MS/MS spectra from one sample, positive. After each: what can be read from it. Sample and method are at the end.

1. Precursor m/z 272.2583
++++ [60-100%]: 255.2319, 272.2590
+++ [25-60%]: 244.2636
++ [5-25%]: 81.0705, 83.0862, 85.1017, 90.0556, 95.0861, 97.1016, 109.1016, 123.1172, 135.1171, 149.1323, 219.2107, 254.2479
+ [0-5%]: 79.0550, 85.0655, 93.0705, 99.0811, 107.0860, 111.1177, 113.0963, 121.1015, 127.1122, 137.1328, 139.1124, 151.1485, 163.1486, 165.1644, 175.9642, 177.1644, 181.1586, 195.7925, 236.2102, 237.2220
A weak lead: NAE 14:0, C16H33NO2, [M+H]+. Eluted at 633 s.
Annotated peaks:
  m/z 81.0705 C6H9+
  m/z 83.0862 C6H11+
  m/z 85.1017 C6H13+
  m/z 90.0556 C3H8NO2+
  m/z 95.0861 C7H11+
  m/z 97.1016 C7H13+
  m/z 107.0860 C8H11+
  m/z 109.1016 C8H13+
  m/z 123.1172 C9H15+
  m/z 135.1171 C10H15+
  m/z 137.1328 C10H17+
  m/z 149.1323 C11H17+
  m/z 219.2107 C16H27+
  m/z 244.2636 C15H34NO+
  m/z 254.2479 C16H32NO+
  m/z 255.2319 C16H31O2+
  m/z 272.2590 precursor

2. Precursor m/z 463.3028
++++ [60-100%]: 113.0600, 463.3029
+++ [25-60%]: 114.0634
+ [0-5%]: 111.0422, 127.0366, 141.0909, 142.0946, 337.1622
Tentatively CCCCCCCCCc1ccc(OCCOCCOCCOCCOCCO)cc1 or a related isomer (C25H44O6, [M+Na]+). Likely class: Benzene and substituted derivatives. This ion alone may not settle the call. Eluted at 642 s.
Annotated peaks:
  m/z 113.0600 C6H9O2+
  m/z 463.3029 precursor

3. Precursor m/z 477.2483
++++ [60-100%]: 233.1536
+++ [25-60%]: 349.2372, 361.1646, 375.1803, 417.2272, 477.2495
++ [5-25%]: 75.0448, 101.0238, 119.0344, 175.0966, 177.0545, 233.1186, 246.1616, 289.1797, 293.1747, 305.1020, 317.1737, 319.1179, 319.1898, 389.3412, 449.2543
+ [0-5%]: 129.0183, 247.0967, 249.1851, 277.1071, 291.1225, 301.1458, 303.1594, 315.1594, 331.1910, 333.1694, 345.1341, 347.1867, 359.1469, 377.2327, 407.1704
Ion C26H37O8+, likely [M+H]+ of C26H36O8; structure open. Eluted at 645 s.
Annotated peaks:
  m/z 75.0448 C3H7O2+
  m/z 101.0238 C4H5O3+
  m/z 119.0344 C4H7O4+
  m/z 175.0966 C8H15O4+
  m/z 177.0545 C10H9O3+
  m/z 233.1186 C14H17O3+
  m/z 233.1536 C15H21O2+
  m/z 247.0967 C14H15O4+
  m/z 319.1179 C17H19O6+
  m/z 345.1341 C19H21O6+
  m/z 361.1646 C20H25O6+
  m/z 449.2543 C25H37O7+
  m/z 477.2495 precursor

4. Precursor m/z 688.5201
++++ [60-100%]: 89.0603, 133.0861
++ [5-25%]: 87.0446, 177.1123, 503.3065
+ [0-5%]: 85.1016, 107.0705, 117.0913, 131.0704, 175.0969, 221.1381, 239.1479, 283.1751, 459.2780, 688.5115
Ion C34H74NO12+, likely [M+NH4]+ of C34H70O12; structure open. Likely class: Organooxygen compounds. Eluted at 642 s.
Possible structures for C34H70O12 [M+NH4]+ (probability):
  36% CCCCCCCCCCCCOCCOCCOCCOCCOCCOCCOCCOCCOCCOCCOCCO
  4% CCCCCCCCCCC(C)OCCOCCOCCOCCOCCOCCOCCOCCOCCOCCOCCO (in silico)
  60% not listed
Annotated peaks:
  m/z 87.0446 C4H7O2+
  m/z 89.0603 C4H9O2+
  m/z 133.0861 C6H13O3+
  m/z 177.1123 C8H17O4+
  m/z 503.3065 C22H47O12+

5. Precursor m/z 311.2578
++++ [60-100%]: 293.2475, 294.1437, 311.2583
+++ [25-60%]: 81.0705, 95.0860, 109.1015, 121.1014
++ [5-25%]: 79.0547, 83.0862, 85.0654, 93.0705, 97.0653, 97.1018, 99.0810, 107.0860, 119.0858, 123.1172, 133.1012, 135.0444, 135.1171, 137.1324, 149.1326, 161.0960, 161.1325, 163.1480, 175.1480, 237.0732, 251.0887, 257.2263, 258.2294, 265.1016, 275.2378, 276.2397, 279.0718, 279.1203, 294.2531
Ion formula C19H35O3+; adduct and structure open. Eluted at 643 s.

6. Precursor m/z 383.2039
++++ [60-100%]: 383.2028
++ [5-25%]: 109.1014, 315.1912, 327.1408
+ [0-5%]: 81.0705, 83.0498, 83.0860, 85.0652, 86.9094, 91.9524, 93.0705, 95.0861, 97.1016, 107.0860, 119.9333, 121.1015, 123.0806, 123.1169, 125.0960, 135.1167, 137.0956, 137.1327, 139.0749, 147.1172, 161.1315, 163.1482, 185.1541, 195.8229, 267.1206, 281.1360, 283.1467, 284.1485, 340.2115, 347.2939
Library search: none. No confident formula. Small ions: 163.1482 C12H19+, 147.1172 C11H15+, 137.1327 C10H17+, 123.1169 C9H15+, 123.0806 C8H11O+, 121.1015 C9H13+, 109.1014 C8H13+, 107.0860 C8H11+, 97.1016 C7H13+, 95.0861 C7H11+, 93.0705 C7H9+, 85.0652 C5H9O+, 83.0860 C6H11+, 83.0498 C5H7O+, 81.0705 C6H9+. Eluted at 632 s.

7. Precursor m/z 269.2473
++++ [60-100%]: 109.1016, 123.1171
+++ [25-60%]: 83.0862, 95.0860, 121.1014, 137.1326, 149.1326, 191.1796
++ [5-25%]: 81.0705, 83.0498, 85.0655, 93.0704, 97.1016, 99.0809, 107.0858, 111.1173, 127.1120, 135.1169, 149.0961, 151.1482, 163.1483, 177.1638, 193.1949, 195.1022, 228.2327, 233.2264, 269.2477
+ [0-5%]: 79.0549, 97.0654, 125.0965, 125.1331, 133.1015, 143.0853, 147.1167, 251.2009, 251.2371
Ion C17H33O2+, likely [M+H]+ of C17H32O2; structure open. Eluted at 630 s.
Annotated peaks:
  m/z 79.0549 C6H7+
  m/z 81.0705 C6H9+
  m/z 83.0498 C5H7O+
  m/z 83.0862 C6H11+
  m/z 85.0655 C5H9O+
  m/z 93.0704 C7H9+
  m/z 95.0860 C7H11+
  m/z 97.1016 C7H13+
  m/z 99.0809 C6H11O+
  m/z 107.0858 C8H11+
  m/z 109.1016 C8H13+
  m/z 111.1173 C8H15+
  m/z 121.1014 C9H13+
  m/z 123.1171 C9H15+
  m/z 125.0965 C8H13O+
  m/z 127.1120 C8H15O+
  m/z 135.1169 C10H15+
  m/z 137.1326 C10H17+
  m/z 151.1482 C11H19+
  m/z 191.1796 C14H23+
  m/z 193.1949 C14H25+
  m/z 233.2264 C17H29+
  m/z 269.2477 precursor

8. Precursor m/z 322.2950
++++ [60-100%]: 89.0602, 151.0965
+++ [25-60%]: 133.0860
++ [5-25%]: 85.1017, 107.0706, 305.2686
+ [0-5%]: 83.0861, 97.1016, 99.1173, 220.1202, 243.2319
Tentatively 2-[2-(2-undecoxyethoxy)ethoxy]ethanol, CCCCCCCCCCCOCCOCCOCCO or a related isomer (C17H36O4, [M+NH4]+). Likely class: Organooxygen compounds. Eluted at 637 s.
Possible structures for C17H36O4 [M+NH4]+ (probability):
  69% 2-[2-(2-undecoxyethoxy)ethoxy]ethanol, CCCCCCCCCCCOCCOCCOCCO
  7% 2-[2-[2-(9-methyldecoxy)ethoxy]ethoxy]ethanol, CC(C)CCCCCCCCOCCOCCOCCO
  24% not listed
Annotated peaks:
  m/z 85.1017 C6H13+
  m/z 107.0706 C4H11O3+
  m/z 151.0965 C6H15O4+

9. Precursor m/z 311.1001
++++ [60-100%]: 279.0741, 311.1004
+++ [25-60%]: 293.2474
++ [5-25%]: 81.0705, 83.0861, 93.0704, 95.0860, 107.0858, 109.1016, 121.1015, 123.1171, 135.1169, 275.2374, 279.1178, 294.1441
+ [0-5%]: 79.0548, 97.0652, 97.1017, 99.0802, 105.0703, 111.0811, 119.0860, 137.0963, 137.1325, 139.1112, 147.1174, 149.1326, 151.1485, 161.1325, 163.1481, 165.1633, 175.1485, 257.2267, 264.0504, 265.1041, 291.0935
Ion C15H14F3N2O2+, likely [M+H]+ of C15H13F3N2O2; structure open. This scan alone may not settle the call. Eluted at 635 s.
Possible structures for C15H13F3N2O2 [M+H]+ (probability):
  27% COC(=O)c1cccnc1Nc1cccc(C(F)(F)F)c1C
  73% not listed
Annotated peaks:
  m/z 81.0705 C6H9+
  m/z 83.0861 C6H11+
  m/z 95.0860 C7H11+
  m/z 97.0652 C6H9O+
  m/z 97.1017 C7H13+
  m/z 107.0858 C8H11+
  m/z 109.1016 C8H13+
  m/z 121.1015 C9H13+
  m/z 279.0741 C14H10F3N2O+
  m/z 311.1004 precursor

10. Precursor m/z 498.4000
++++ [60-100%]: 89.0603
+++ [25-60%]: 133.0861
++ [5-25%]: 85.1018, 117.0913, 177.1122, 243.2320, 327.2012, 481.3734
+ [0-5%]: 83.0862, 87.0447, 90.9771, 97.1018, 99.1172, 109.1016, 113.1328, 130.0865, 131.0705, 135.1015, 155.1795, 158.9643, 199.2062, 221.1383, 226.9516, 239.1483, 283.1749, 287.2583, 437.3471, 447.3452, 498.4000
Tentatively CCCCCCCCCCCOCCOCCOCCOCCOCCOCCOCCO or a related isomer (C25H52O8, [M+NH4]+). Likely class: Organooxygen compounds. Eluted at 635 s.
Possible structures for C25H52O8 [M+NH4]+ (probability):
  55% CCCCCCCCCCCOCCOCCOCCOCCOCCOCCOCCO
  45% not listed
Annotated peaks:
  m/z 85.1018 C6H13+
  m/z 87.0447 C4H7O2+
  m/z 89.0603 C4H9O2+
  m/z 117.0913 C6H13O2+
  m/z 133.0861 C6H13O3+
  m/z 177.1122 C8H17O4+
  m/z 243.2320 C15H31O2+
  m/z 498.4000 precursor

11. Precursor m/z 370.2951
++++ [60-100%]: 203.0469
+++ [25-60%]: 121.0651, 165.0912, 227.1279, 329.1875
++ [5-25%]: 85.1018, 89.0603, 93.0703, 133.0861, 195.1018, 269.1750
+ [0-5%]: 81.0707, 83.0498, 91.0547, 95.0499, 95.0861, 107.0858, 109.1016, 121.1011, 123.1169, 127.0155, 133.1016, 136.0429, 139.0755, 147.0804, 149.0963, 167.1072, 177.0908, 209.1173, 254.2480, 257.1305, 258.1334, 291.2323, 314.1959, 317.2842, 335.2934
Ion C21H40NO4+, likely [M+NH4]+ of C21H36O4; structure open. Eluted at 646 s.
Possible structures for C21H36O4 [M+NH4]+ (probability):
  19% CCCCCCC(C)(C)c1ccc(OCCOCCOCCO)cc1
  4% 2-[2-[2-(4-nonylphenoxy)ethoxy]ethoxy]ethanol, CCCCCCCCCc1ccc(OCCOCCOCCO)cc1
  77% not listed
Annotated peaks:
  m/z 85.1018 C6H13+
  m/z 93.0703 C7H9+
  m/z 95.0861 C7H11+
  m/z 121.0651 C8H9O+
  m/z 139.0755 C8H11O2+
  m/z 149.0963 C10H13O+
  m/z 165.0912 C10H13O2+
  m/z 195.1018 C11H15O3+
  m/z 227.1279 C12H19O4+
  m/z 269.1750 C15H25O4+

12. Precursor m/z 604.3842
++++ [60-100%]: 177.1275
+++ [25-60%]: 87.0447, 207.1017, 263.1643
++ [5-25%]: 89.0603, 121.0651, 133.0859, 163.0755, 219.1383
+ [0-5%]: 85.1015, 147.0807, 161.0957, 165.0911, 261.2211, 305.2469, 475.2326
[M+NH4]+ of C34H50O8, probably Cc1cc(CCC(=O)OCCOCCOCCOC(=O)CCc2cc(C)c(O)c(C(C)(C)C)c2)cc(C(C)(C)C)c1O. Likely class: Benzene and substituted derivatives. Eluted at 649 s.
Possible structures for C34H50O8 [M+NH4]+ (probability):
  84% Cc1cc(CCC(=O)OCCOCCOCCOC(=O)CCc2cc(C)c(O)c(C(C)(C)C)c2)cc(C(C)(C)C)c1O
  16% not listed
Annotated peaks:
  m/z 87.0447 C4H7O2+
  m/z 121.0651 C8H9O+
  m/z 163.0755 C10H11O2+
  m/z 177.1275 C12H17O+
  m/z 207.1017 C12H15O3+
  m/z 219.1383 C14H19O2+
  m/z 263.1643 C16H23O3+

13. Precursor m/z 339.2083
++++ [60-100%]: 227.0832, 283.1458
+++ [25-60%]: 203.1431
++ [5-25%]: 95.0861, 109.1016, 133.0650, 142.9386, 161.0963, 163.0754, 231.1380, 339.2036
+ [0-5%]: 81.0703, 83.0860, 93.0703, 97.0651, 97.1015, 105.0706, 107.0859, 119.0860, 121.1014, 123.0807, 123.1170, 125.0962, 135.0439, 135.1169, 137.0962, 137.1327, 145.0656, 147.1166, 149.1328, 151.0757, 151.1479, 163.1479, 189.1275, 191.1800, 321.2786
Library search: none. No confident formula. Mass differences fit C4H8 to 283.1458. Small ions: 161.0963 C11H13O+, 109.1016 C8H13+, 95.0861 C7H11+. Eluted at 634 s.

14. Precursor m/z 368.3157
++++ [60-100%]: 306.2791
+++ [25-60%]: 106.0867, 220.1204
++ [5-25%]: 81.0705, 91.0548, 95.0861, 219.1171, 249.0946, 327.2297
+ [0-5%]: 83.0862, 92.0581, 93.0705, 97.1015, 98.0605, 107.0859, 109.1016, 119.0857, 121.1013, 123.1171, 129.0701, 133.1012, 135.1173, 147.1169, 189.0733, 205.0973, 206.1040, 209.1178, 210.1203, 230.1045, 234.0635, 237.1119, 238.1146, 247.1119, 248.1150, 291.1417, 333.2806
Ion C22H42NO3+, likely [M+H]+ of C22H41NO3; structure open. Eluted at 642 s.

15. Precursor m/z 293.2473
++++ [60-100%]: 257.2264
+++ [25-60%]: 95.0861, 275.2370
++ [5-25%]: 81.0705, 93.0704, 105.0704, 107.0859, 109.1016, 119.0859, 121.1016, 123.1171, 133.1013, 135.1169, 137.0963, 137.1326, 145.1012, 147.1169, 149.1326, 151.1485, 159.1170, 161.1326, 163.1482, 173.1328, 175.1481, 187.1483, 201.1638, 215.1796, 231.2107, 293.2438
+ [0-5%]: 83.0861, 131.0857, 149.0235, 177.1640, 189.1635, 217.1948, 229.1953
Ion C19H33O2+, likely [M+H]+ of C19H32O2; structure open. Eluted at 649 s.
Annotated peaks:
  m/z 81.0705 C6H9+
  m/z 93.0704 C7H9+
  m/z 95.0861 C7H11+
  m/z 105.0704 C8H9+
  m/z 107.0859 C8H11+
  m/z 109.1016 C8H13+
  m/z 119.0859 C9H11+
  m/z 121.1016 C9H13+
  m/z 123.1171 C9H15+
  m/z 133.1013 C10H13+
  m/z 135.1169 C10H15+
  m/z 137.0963 C9H13O+
  m/z 137.1326 C10H17+
  m/z 145.1012 C11H13+
  m/z 147.1169 C11H15+
  m/z 149.1326 C11H17+
  m/z 151.1485 C11H19+
  m/z 159.1170 C12H15+
  m/z 161.1326 C12H17+
  m/z 163.1482 C12H19+
  m/z 175.1481 C13H19+
  m/z 177.1640 C13H21+
  m/z 215.1796 C16H23+
  m/z 231.2107 C17H27+
  m/z 257.2264 C19H29+
  m/z 275.2370 C19H31O+

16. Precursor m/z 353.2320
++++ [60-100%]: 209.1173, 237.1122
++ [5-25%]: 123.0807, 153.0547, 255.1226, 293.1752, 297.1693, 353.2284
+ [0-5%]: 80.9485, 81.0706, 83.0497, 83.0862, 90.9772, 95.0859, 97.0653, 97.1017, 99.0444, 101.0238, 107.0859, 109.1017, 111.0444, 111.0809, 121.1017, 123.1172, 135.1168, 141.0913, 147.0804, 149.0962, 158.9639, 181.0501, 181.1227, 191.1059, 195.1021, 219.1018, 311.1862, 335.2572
Ion C20H33O5+, likely [M+H]+ of C20H32O5; structure open. Eluted at 630 s.
Annotated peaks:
  m/z 95.0859 C7H11+
  m/z 123.0807 C8H11O+
  m/z 147.0804 C10H11O+
  m/z 153.0547 C8H9O3+
  m/z 181.0501 C9H9O4+
  m/z 209.1173 C12H17O3+
  m/z 237.1122 C13H17O4+
  m/z 255.1226 C13H19O5+
  m/z 293.1752 C17H25O4+

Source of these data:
Instrument: Q Exactive
Method: positive mode
Run type: blank
Dataset: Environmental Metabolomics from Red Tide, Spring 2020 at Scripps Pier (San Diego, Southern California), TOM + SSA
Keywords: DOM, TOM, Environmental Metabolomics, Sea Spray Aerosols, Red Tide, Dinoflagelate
